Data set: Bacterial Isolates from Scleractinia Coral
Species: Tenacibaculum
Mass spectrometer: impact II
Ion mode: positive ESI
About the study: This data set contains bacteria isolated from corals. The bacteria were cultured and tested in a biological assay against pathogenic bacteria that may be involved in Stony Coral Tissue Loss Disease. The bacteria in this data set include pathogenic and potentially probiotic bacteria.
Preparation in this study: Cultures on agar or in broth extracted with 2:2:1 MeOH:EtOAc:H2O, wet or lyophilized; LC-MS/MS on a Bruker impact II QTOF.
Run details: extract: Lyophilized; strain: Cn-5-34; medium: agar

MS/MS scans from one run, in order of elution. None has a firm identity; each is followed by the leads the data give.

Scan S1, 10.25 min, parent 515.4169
84.081	26% <C5H10N+>
102.091	50% <C5H12NO+>
112.039	5% <C5H6NO2+>
123.117	2%
138.092	4% <C8H12NO+>
165.103	10%
201.124	73%
298.274	21% <C18H36NO2+>
397.306	5% <C22H41N2O4+>
515.415	100% <precursor>
Identity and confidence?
Ion C27H55N4O5+, likely [M+H]+ of C27H54N4O5; structure open. Likely class: Fatty Acyls. (p = 0.77)

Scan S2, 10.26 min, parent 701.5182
84.081	13% <C5H10N+>
102.091	10% <C5H12NO+>
165.103	6%
183.113	6% <C9H15N2O2+>
185.129	9% <C9H17N2O2+>
201.124	100%
298.274	7% <C18H36NO2+>
303.239	18% <C14H31N4O3+>
699.536	25%
701.515	39% <precursor>
What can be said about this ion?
Ion C35H69N6O8+, likely [M+H]+ of C35H68N6O8; structure open. Likely class: Fatty Acyls. A better scan would help confirm this. (p = 0.89).
Chance of each structure for C35H68N6O8 [M+H]+: CC(C)CCCCCCCCC(=O)N(O)CCCCCNC(=O)CCC(=O)N(O)CCCCCNC(=O)CCC(=O)N(O)CCCCCN (in silico), p=10%; CCCCCCCCCCCC(=O)N(O)CCCCCNC(=O)CCC(=O)N(O)CCCCCNC(=O)CCC(=O)N(O)CCCCCN (in silico), p=6%; none of these, p=84%

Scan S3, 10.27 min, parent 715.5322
84.081	21% <C5H10N+>
102.092	20% <C5H12NO+>
183.113	13% <C9H15N2O2+>
201.126	85%
202.127	19%
298.275	17% <C18H36NO2+>
319.235	29% <C14H31N4O4+>
397.307	23% <C22H41N2O4+>
401.240	22% <C18H33N4O6+>
715.536	100% <precursor>
Annotation?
Tentatively CCCCCCCCCCCCC(=O)N(O)CCCCCNC(=O)CCC(=O)N(O)CCCCCNC(=O)CCC(=O)N(O)CCCCCN or a related isomer (C36H70N6O8, [M+H]+). Likely class: Fatty Acyls. (p = 0.52).
Chance of each structure for C36H70N6O8 [M+H]+: CCCCCCCCCCCCC(=O)N(O)CCCCCNC(=O)CCC(=O)N(O)CCCCCNC(=O)CCC(=O)N(O)CCCCCN, p=33%; CC(C)CCCCCCCCCC(=O)N(O)CCCCCNC(=O)CCC(=O)N(O)CCCCCNC(=O)CCC(=O)N(O)CCCCCN, p=29%; none of these, p=38%

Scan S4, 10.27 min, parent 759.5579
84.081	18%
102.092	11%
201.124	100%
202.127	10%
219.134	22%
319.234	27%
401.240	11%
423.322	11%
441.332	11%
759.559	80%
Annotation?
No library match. Formula: undetermined. Fragments with one fitting formula: 102.092 C5H12NO+, 84.081 C5H10N+. Possible markers: 84.081 (lysine or pipecolate immonium).

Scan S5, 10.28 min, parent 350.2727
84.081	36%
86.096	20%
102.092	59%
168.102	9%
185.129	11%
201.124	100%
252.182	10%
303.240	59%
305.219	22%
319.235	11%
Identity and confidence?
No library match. Formula: undetermined. Fragments with one fitting formula: 102.092 C5H12NO+, 86.096 C5H12N+, 84.081 C5H10N+. Possible markers: 86.096 (leucine or isoleucine immonium), 84.081 (lysine or pipecolate immonium).

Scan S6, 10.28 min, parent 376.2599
84.081	17% <C5H10N+>
102.091	22% <C5H12NO+>
115.087	4% <C5H11N2O+>
119.119	3% <C5H15N2O+>
201.124	22%
209.129	16% <C11H17N2O2+>
239.201	4% <C15H27O2+>
292.203	17%
319.235	19%
376.260	100% <precursor>
Annotation?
Ion C21H34N3O3+, likely [M+H]+ of C21H33N3O3; structure open. (p = 0.87).
Chance of each structure for C21H33N3O3 [M+H]+: CC(C)(C)C(=O)Nc1cc(NC(=O)C(C)(C)C)cc(NC(=O)C(C)(C)C)c1, p=57%; CC(C)CC(=O)N1CCC(Oc2nc(C(C)C)nc3c2CCOCC3)CC1, p=3%; none of these, p=40%

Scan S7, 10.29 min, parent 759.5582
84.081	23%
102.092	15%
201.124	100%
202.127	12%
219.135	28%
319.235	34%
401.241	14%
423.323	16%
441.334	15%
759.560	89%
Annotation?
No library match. Formula: undetermined. Fragments with one fitting formula: 102.092 C5H12NO+, 84.081 C5H10N+. Possible markers: 84.081 (lysine or pipecolate immonium).

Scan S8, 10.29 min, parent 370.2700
81.070	14% <C6H9+>
84.081	47% <C5H10N+>
95.086	13% <C7H11+>
102.092	92% <C5H12NO+>
119.118	11% <C5H15N2O+>
154.087	10% <C8H12NO2+>
165.103	12%
201.124	100%
221.191	9% <C15H25O+>
319.235	63%
Annotation?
Ion formula probably C19H36N3O4+. (p = 0.51)

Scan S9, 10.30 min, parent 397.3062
70.065	2%
84.081	14% <C5H10N+>
95.086	3%
102.092	27% <C5H12NO+>
115.087	5% <C5H11N2O+>
138.092	2%
165.103	4%
201.124	100%
397.307	22% <precursor>
Annotation?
Ion formula probably C22H41N2O4+. (p = 0.60)

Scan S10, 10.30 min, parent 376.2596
84.081	22% <C5H10N+>
102.092	32% <C5H12NO+>
119.119	4%
165.103	3%
201.125	35%
209.130	13% <C11H17N2O2+>
260.179	8%
292.202	15% <C16H26N3O2+ loss of C5H8O>
319.234	32%
376.260	100% <precursor>
Annotation?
Ion C21H34N3O3+, likely [M+H]+ of C21H33N3O3; structure open. (p = 0.86).
Chance of each structure for C21H33N3O3 [M+H]+: CC(C)(C)C(=O)Nc1cc(NC(=O)C(C)(C)C)cc(NC(=O)C(C)(C)C)c1, p=57%; CC(C)CC(=O)N1CCC(Oc2nc(C(C)C)nc3c2CCOCC3)CC1, p=3%; none of these, p=40%

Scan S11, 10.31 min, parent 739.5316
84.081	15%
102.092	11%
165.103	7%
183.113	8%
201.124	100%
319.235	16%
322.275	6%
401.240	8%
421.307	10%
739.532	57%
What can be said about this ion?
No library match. Formula: undetermined. Fragments with one fitting formula: 102.092 C5H12NO+, 84.081 C5H10N+. Possible markers: 84.081 (lysine or pipecolate immonium).

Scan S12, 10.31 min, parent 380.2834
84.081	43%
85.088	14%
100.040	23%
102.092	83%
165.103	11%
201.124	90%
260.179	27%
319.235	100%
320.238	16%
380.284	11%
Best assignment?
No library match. Formula: undetermined. Fragments with one fitting formula: 102.092 C5H12NO+, 100.040 C4H6NO2+, 84.081 C5H10N+. Possible markers: 84.081 (lysine or pipecolate immonium).

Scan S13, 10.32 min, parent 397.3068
70.065	3%
84.081	17% <C5H10N+>
102.092	31% <C5H12NO+>
115.087	4% <C5H11N2O+>
137.108	4%
165.103	7%
201.124	100%
397.306	22% <precursor>
What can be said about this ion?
Ion formula probably C22H41N2O4+. (p = 0.60)

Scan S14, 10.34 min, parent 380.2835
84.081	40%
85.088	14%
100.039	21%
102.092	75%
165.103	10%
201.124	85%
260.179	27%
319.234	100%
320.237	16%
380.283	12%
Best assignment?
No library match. Formula: undetermined. Fragments with one fitting formula: 100.039 C4H6NO2+, 84.081 C5H10N+. Possible markers: 84.081 (lysine or pipecolate immonium).

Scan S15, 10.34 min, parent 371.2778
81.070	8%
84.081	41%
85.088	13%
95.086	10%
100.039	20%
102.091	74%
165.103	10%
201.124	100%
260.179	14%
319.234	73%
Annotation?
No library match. Formula: undetermined. Fragments with one fitting formula: 100.039 C4H6NO2+, 95.086 C7H11+, 84.081 C5H10N+, 81.070 C6H9+. Possible markers: 84.081 (lysine or pipecolate immonium).

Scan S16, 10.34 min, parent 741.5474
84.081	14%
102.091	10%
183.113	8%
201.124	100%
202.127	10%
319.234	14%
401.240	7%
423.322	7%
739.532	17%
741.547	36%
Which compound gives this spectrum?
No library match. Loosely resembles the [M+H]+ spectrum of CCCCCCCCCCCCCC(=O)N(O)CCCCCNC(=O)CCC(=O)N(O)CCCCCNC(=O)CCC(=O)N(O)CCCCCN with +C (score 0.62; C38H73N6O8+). Formula: undetermined. Fragments with one fitting formula: 84.081 C5H10N+.

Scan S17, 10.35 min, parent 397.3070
84.081	21% <C5H10N+>
102.092	35% <C5H12NO+>
115.087	4%
138.092	3%
201.123	100%
397.305	20% <precursor>
Best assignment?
Ion formula probably C22H41N2O4+. (p = 0.60)

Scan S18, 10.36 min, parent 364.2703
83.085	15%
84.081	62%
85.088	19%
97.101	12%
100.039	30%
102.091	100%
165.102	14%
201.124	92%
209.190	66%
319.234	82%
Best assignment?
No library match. Formula: undetermined. Fragments with one fitting formula: 100.039 C4H6NO2+, 97.101 C7H13+, 84.081 C5H10N+, 83.085 C6H11+. Possible markers: 84.081 (lysine or pipecolate immonium).

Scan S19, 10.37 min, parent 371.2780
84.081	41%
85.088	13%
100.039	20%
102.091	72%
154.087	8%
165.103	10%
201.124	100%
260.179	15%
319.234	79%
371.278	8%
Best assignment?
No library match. Formula: undetermined. Fragments with one fitting formula: 154.087 C8H12NO2+, 100.039 C4H6NO2+, 84.081 C5H10N+. Possible markers: 84.081 (lysine or pipecolate immonium).

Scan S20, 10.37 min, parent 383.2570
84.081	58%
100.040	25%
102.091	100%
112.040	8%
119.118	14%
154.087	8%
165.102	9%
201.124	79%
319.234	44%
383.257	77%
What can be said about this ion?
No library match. Formula: undetermined. Fragments with one fitting formula: 154.087 C8H12NO2+, 119.118 C5H15N2O+, 112.040 C5H6NO2+, 100.040 C4H6NO2+, 84.081 C5H10N+. Possible markers: 84.081 (lysine or pipecolate immonium).

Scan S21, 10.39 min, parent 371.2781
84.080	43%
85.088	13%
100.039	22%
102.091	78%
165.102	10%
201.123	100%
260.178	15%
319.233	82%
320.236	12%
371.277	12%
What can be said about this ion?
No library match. Formula: undetermined. Fragments with one fitting formula: 100.039 C4H6NO2+, 84.080 C5H10N+. Possible markers: 84.080 (lysine or pipecolate immonium).

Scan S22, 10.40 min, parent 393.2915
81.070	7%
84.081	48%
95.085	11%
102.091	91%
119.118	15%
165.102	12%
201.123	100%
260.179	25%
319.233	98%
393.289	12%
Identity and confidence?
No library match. Formula: undetermined. Fragments with one fitting formula: 119.118 C5H15N2O+, 95.085 C7H11+, 84.081 C5H10N+, 81.070 C6H9+. Possible markers: 84.081 (lysine or pipecolate immonium).

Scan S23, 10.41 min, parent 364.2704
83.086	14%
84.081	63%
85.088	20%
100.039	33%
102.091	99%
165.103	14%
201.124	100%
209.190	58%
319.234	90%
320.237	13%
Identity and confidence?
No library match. Formula: undetermined. Fragments with one fitting formula: 100.039 C4H6NO2+, 84.081 C5H10N+, 83.086 C6H11+. Possible markers: 84.081 (lysine or pipecolate immonium).

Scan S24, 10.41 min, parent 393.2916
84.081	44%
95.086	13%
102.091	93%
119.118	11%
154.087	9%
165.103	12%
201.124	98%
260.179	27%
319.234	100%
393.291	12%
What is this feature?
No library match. Formula: undetermined. Fragments with one fitting formula: 154.087 C8H12NO2+, 119.118 C5H15N2O+, 95.086 C7H11+, 84.081 C5H10N+. Possible markers: 84.081 (lysine or pipecolate immonium).

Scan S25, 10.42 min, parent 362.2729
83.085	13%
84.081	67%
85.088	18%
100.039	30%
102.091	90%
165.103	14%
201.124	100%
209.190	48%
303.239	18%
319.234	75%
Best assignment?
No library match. Formula: undetermined. Fragments with one fitting formula: 100.039 C4H6NO2+, 84.081 C5H10N+, 83.085 C6H11+. Possible markers: 84.081 (lysine or pipecolate immonium).

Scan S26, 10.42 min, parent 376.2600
84.081	23% <C5H10N+>
102.092	30% <C5H12NO+>
126.056	4% <C6H8NO2+>
165.103	6%
201.124	27%
209.130	18% <C11H17N2O2+>
292.202	19% <C16H26N3O2+ loss of C5H8O>
376.260	100% <precursor>
Which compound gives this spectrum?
Ion C21H34N3O3+, likely [M+H]+ of C21H33N3O3; structure open. (p = 0.86).
Chance of each structure for C21H33N3O3 [M+H]+: CC(C)(C)C(=O)Nc1cc(NC(=O)C(C)(C)C)cc(NC(=O)C(C)(C)C)c1, p=57%; CC(C)CC(=O)N1CCC(Oc2nc(C(C)C)nc3c2CCOCC3)CC1, p=3%; none of these, p=40%

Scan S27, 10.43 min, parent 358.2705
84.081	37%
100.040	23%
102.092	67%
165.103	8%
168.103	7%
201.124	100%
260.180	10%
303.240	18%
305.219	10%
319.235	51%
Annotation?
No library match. Formula: undetermined. Fragments with one fitting formula: 102.092 C5H12NO+, 100.040 C4H6NO2+, 84.081 C5H10N+. Possible markers: 84.081 (lysine or pipecolate immonium).

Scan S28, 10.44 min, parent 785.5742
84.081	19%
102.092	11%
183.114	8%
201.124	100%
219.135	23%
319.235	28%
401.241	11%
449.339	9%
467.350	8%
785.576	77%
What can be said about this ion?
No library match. Formula: undetermined. Fragments with one fitting formula: 102.092 C5H12NO+, 84.081 C5H10N+. Possible markers: 84.081 (lysine or pipecolate immonium).

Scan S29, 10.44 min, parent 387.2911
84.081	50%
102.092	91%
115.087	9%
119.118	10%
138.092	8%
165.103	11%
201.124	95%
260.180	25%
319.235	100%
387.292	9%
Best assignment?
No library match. Formula: undetermined. Fragments with one fitting formula: 138.092 C8H12NO+, 119.118 C5H15N2O+, 115.087 C5H11N2O+, 102.092 C5H12NO+, 84.081 C5H10N+. Possible markers: 84.081 (lysine or pipecolate immonium).

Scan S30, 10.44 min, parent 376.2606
84.081	19% <C5H10N+>
102.092	20% <C5H12NO+>
112.039	3% <C5H6NO2+>
201.124	22%
209.130	15%
292.203	15%
376.261	100% <precursor>
Annotation?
Ion C21H34N3O3+, likely [M+H]+ of C21H33N3O3; structure open. (p = 0.86).
Chance of each structure for C21H33N3O3 [M+H]+: CC(C)(C)C(=O)Nc1cc(NC(=O)C(C)(C)C)cc(NC(=O)C(C)(C)C)c1, p=57%; CC(C)CC(=O)N1CCC(Oc2nc(C(C)C)nc3c2CCOCC3)CC1, p=3%; none of these, p=40%

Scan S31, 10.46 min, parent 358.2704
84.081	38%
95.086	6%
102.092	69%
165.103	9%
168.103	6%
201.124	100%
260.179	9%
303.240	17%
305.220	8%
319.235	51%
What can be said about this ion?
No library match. Formula: undetermined. Fragments with one fitting formula: 102.092 C5H12NO+, 95.086 C7H11+, 84.081 C5H10N+. Possible markers: 84.081 (lysine or pipecolate immonium).

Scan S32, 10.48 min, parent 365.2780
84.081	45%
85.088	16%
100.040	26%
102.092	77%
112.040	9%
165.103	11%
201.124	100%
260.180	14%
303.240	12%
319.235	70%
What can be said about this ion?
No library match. Formula: undetermined. Precursor loses C2H6O to 319.235. Fragments with one fitting formula: 112.040 C5H6NO2+, 102.092 C5H12NO+, 100.040 C4H6NO2+, 84.081 C5H10N+. Possible markers: 84.081 (lysine or pipecolate immonium).

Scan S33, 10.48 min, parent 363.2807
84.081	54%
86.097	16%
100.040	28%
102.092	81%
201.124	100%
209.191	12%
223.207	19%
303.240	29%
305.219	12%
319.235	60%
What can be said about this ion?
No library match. Formula: undetermined. Fragments with one fitting formula: 102.092 C5H12NO+, 100.040 C4H6NO2+, 86.097 C5H12N+, 84.081 C5H10N+. Possible markers: 86.097 (leucine or isoleucine immonium), 84.081 (lysine or pipecolate immonium).

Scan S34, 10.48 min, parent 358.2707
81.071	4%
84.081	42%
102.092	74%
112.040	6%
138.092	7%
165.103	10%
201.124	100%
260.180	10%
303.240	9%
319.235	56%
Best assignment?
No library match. Formula: undetermined. Fragments with one fitting formula: 138.092 C8H12NO+, 112.040 C5H6NO2+, 102.092 C5H12NO+, 84.081 C5H10N+. Possible markers: 84.081 (lysine or pipecolate immonium).
